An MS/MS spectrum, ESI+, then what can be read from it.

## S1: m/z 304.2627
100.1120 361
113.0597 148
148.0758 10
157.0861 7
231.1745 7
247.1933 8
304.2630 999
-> Best ion formula, uncertain: C20H34NO+. RT = 4.2 min.
Assigned peaks: 100.1120 C6H14N+ | 304.2630 precursor

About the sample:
Organism or sample type: Homo sapiens
MS platform: Q Exactive
Method: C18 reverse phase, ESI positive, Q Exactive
Clinical group: no disease reported
Extract: methanol-water (1:1)
Material: tooth powder
Study: phase2 1000 teeth
Accession: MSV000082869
